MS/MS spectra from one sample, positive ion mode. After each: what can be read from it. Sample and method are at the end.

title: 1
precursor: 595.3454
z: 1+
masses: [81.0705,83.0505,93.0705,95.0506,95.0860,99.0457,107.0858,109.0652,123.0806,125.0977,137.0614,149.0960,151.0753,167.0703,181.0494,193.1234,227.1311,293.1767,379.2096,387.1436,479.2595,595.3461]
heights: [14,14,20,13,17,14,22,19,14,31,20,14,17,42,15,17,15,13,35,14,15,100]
Best ion formula, uncertain: C30H52NaO10+. This scan alone may not settle the call. Retention time: 4.1 min.

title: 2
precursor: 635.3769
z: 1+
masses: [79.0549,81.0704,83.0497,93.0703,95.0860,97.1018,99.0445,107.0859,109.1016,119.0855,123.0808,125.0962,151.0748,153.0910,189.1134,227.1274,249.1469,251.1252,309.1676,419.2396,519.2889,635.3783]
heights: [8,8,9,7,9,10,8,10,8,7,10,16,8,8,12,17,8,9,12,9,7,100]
Best ion formula, uncertain: C35H55O10+. This scan alone may not settle the call. (p = 0.66). Retention time: 4.1 min.

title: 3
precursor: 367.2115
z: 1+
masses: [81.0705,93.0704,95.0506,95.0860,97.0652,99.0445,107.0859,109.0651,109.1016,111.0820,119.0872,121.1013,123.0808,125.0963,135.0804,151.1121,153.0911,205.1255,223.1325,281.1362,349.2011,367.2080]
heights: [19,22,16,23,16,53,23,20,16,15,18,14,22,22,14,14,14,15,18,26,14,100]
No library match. No formula scored well. Losses from the precursor: H2O to 349.2011. Low-mass fragments fit 109.0651 C7H9O+, 107.0859 C8H11+, 99.0445 C5H7O2+, 95.0860 C7H11+, 93.0704 C7H9+. Retention time: 4.1 min.

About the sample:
Listed for the study as a whole: Homo sapiens, environmental samples
MS platform: Orbitrap (Q-Exactive)
Preparation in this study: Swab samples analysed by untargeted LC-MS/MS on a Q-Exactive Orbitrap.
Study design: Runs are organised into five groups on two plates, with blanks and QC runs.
Material: swab
